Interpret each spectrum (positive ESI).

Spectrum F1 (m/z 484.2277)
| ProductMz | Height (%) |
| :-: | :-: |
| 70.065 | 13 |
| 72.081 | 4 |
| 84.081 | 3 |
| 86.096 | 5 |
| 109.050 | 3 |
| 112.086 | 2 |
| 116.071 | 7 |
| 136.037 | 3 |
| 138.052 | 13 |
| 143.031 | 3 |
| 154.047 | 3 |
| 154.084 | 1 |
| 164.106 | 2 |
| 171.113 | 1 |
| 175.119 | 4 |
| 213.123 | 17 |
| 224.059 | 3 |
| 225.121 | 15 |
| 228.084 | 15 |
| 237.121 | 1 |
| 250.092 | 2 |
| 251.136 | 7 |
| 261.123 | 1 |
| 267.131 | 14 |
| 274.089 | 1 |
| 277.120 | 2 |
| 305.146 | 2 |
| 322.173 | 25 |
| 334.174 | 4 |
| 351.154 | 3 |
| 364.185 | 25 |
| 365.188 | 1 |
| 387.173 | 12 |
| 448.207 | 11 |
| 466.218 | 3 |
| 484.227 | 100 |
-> C20H35N3NaO9+; most likely C20H35N3O9 as [M+Na]+. No structure assigned. (p = 0.83). RT = 93 s.
Peak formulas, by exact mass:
- m/z 70.065 C4H8N+
- m/z 72.081 C4H10N+
- m/z 84.081 C5H10N+
- m/z 86.096 C5H12N+
- m/z 109.050 C3H9O4+
- m/z 112.086 C5H10N3+
- m/z 116.071 C5H10NO2+
- m/z 136.037 C5H7NNaO2+
- m/z 138.052 C5H9NNaO2+
- m/z 143.031 C4H8NaO4+
- m/z 154.047 C5H9NNaO3+
- m/z 154.084 C6H13NNaO2+
- m/z 171.113 C8H15N2O2+
- m/z 213.123 C10H17N2O3+
- m/z 225.121 C9H18N2NaO3+
- m/z 228.084 C8H15NNaO5+
- m/z 237.121 C10H18N2NaO3+
- m/z 250.092 C9H16NO7+
- m/z 251.136 C11H20N2NaO3+
- m/z 261.123 C14H17N2O3+
- m/z 267.131 C11H20N2NaO4+
- m/z 305.146 C14H22N2NaO4+
- m/z 322.173 C14H25N3NaO4+
- m/z 334.174 C15H25N3NaO4+
- m/z 364.185 C16H27N3NaO5+
- m/z 387.173 C15H28N2NaO8+
- m/z 466.218 C20H33N3NaO8+
- m/z 484.227 C20H35N3NaO9+ (precursor)
Candidates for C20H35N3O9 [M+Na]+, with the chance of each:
- CC(C)CC(NC(=O)C(C)NCC(=O)C(O)C(O)C(O)CO)C(=O)N1CCCC1C(=O)O (in silico) (11%)
- not listed (89%)

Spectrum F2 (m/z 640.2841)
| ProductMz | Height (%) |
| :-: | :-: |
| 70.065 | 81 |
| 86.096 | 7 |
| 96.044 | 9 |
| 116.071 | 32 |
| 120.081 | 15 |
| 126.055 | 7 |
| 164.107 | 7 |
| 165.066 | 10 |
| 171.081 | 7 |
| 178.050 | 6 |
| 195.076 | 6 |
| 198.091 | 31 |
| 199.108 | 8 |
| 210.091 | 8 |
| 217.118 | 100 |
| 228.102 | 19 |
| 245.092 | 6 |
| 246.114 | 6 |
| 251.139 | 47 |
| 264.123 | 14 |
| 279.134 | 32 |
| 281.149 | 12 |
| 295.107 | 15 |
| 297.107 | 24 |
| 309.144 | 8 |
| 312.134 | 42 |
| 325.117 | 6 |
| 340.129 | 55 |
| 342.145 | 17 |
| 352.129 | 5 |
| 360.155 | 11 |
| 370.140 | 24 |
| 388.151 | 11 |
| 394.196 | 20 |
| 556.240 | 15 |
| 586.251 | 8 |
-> Fragments with one fitting formula: 120.081 C8H10N+, 116.071 C5H10NO2+, 86.096 C5H12N+, 70.065 C4H8N+. Possible markers: 120.081 (phenylalanine immonium), 70.065 (proline immonium). RT = 90 s

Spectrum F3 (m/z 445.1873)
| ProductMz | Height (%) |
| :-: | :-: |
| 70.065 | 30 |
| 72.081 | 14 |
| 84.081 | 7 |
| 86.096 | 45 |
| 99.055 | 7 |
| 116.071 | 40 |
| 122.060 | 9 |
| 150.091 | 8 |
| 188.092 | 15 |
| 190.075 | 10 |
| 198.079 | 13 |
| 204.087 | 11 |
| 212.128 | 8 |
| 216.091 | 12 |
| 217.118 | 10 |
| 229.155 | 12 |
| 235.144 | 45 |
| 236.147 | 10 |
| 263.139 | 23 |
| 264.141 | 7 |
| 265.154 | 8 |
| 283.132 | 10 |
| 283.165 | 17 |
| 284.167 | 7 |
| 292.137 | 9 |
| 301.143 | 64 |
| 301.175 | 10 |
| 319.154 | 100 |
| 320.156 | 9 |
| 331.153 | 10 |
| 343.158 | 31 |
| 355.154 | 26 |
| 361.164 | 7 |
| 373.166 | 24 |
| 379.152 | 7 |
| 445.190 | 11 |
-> Fragments with one fitting formula: 122.060 C7H8NO+, 116.071 C5H10NO2+, 99.055 C4H7N2O+, 86.096 C5H12N+, 84.081 C5H10N+, 72.081 C4H10N+, 70.065 C4H8N+. Possible markers: 86.096 (leucine or isoleucine immonium), 70.065 (proline immonium). Candidate ion formulas, none certain: C23H30N2O5P+, score 0.29. RT = 88 s

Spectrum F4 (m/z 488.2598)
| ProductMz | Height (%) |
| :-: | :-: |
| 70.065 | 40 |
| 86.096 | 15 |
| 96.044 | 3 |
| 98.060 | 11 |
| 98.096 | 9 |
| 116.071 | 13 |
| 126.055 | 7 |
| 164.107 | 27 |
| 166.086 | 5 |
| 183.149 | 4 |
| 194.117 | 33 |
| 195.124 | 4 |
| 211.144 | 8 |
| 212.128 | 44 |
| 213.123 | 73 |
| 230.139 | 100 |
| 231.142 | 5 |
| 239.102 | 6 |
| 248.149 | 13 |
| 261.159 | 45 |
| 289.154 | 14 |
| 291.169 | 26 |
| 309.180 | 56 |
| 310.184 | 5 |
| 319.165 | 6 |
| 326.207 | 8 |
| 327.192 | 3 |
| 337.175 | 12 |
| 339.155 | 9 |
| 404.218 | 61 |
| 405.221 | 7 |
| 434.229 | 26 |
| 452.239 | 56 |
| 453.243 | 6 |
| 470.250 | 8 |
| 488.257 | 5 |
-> C22H38N3O9+; most likely C22H37N3O9 as [M+H]+. No structure assigned. (p = 0.84). RT = 89 s.
Peak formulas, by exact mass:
- m/z 70.065 C4H8N+
- m/z 86.096 C5H12N+
- m/z 98.060 C5H8NO+
- m/z 98.096 C6H12N+
- m/z 116.071 C5H10NO2+
- m/z 126.055 C6H8NO2+
- m/z 164.107 C10H14NO+
- m/z 166.086 C9H12NO2+
- m/z 194.117 C11H16NO2+
- m/z 211.144 C11H19N2O2+
- m/z 212.128 C11H18NO3+
- m/z 213.123 C10H17N2O3+
- m/z 230.139 C11H20NO4+
- m/z 239.102 C11H15N2O4+
- m/z 248.149 C11H22NO5+
- m/z 261.159 C15H21N2O2+
- m/z 291.169 C16H23N2O3+
- m/z 309.180 C16H25N2O4+
- m/z 326.207 C16H28N3O4+
- m/z 337.175 C17H25N2O5+
- m/z 339.155 C16H23N2O6+
- m/z 404.218 C21H30N3O5+
- m/z 434.229 C22H32N3O6+
- m/z 452.239 C22H34N3O7+
- m/z 470.250 C22H36N3O8+
- m/z 488.257 C22H38N3O9+ (precursor)
Candidates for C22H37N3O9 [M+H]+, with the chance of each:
- CC(C)CC(NCC(=O)C(O)C(O)C(O)CO)C(=O)N1CCCC1C(=O)N1CCCC1C(=O)O (in silico) (9%)
- CCC(C)C(NCC(=O)C(O)C(O)C(O)CO)C(=O)N1CCCC1C(=O)N1CCCC1C(=O)O (in silico) (5%)
- not listed (86%)

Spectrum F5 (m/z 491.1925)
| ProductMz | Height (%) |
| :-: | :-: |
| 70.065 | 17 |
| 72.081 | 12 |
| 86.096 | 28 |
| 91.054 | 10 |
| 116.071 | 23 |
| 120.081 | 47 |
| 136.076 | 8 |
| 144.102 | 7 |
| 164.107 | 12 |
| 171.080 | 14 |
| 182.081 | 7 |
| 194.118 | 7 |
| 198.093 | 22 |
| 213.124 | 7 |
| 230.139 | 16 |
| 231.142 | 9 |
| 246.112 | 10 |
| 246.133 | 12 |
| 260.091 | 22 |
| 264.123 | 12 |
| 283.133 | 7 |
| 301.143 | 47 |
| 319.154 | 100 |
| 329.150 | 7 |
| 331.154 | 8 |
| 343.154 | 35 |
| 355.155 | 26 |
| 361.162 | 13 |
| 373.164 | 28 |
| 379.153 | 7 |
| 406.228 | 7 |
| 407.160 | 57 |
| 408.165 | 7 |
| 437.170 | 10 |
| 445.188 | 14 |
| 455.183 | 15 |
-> Neutral losses: CH2O2 to 445.188. Fragments with one fitting formula: 144.102 C7H14NO2+, 136.076 C8H10NO+, 120.081 C8H10N+, 116.071 C5H10NO2+, 91.054 C7H7+, 86.096 C5H12N+, 72.081 C4H10N+, 70.065 C4H8N+. Possible markers: 120.081 (phenylalanine immonium), 86.096 (leucine or isoleucine immonium), 70.065 (proline immonium). Candidate ion formulas, none certain: C26H27N4O6+, score 0.14. RT = 91 s

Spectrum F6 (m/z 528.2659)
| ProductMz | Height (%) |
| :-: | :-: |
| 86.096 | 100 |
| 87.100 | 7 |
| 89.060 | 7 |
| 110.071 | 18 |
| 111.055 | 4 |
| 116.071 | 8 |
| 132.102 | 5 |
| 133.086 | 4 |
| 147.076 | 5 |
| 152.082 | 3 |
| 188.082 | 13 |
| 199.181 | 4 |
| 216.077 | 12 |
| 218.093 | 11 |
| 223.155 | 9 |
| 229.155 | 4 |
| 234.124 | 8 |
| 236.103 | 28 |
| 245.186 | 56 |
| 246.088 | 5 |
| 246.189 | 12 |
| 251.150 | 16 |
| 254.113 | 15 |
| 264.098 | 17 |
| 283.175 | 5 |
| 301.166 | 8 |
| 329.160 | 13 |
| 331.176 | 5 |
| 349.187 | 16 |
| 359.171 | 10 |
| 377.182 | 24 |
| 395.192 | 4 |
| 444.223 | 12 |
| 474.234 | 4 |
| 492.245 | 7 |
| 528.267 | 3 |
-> C23H38N5O9+; most likely C23H37N5O9 as [M+H]+. No structure assigned. (p = 0.78). RT = 93 s.
Peak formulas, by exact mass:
- m/z 86.096 C5H12N+
- m/z 89.060 C4H9O2+
- m/z 110.071 C5H8N3+
- m/z 116.071 C5H10NO2+
- m/z 132.102 C6H14NO2+
- m/z 147.076 C5H11N2O3+
- m/z 188.082 C10H10N3O+
- m/z 199.181 C11H23N2O+
- m/z 216.077 C11H10N3O2+
- m/z 218.093 C11H12N3O2+
- m/z 223.155 C11H19N4O+
- m/z 229.155 C11H21N2O3+
- m/z 234.124 C12H16N3O2+
- m/z 236.103 C11H14N3O3+
- m/z 245.186 C12H25N2O3+
- m/z 246.088 C12H12N3O3+
- m/z 254.113 C11H16N3O4+
- m/z 264.098 C12H14N3O4+
- m/z 329.160 C16H25O7+
- m/z 359.171 C17H27O8+
- m/z 395.192 C18H27N4O6+
- m/z 474.234 C23H32N5O6+
- m/z 492.245 C23H34N5O7+
- m/z 528.267 C23H38N5O9+ (precursor)
Candidates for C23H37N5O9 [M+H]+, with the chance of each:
- CC(C)CC(NC(=O)C(Cc1cnc[nH]1)NCC(=O)C(O)C(O)C(O)CO)C(=O)N1CCCC1C(=O)O (in silico) (8%)
- CCC(C)C(NC(=O)C(Cc1cnc[nH]1)NCC(=O)C(O)C(O)C(O)CO)C(=O)N1CCCC1C(=O)O (in silico) (3%)
- not listed (89%)

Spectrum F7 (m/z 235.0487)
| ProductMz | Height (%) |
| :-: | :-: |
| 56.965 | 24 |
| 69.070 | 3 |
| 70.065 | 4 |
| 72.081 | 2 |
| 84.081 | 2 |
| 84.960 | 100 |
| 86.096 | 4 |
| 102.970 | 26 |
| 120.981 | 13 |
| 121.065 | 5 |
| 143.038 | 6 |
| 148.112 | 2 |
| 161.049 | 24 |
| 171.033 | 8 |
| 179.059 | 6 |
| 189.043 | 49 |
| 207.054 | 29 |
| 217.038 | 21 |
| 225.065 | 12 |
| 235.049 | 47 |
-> Likely calcium adduct ion: CaC7H15O6+. (p = 0.77). RT = 90 s

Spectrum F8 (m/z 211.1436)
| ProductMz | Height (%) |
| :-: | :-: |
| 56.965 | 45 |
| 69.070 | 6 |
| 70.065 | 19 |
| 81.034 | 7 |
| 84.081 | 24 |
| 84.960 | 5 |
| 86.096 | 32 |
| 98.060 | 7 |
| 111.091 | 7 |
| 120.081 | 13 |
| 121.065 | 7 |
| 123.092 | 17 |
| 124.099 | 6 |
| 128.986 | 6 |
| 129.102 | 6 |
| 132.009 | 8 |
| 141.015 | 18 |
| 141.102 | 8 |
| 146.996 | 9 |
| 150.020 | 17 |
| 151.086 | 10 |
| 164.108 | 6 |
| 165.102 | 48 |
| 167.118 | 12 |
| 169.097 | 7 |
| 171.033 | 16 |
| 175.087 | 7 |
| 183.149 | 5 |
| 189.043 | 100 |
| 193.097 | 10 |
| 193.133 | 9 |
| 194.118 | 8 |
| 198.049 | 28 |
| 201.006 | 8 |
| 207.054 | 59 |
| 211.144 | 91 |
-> Composition C11H19N2O2+; not identified further. Possibly formed in the source. RT = 91 s

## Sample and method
Species: Homo sapiens
MS platform: Q Exactive
Study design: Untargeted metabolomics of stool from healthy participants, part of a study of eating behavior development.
Method: C18 RP-UHPLC, Q Exactive, positive mode
Material: stool
Clinical group: healthy
Extract: ethanol-water (9:1)
Title: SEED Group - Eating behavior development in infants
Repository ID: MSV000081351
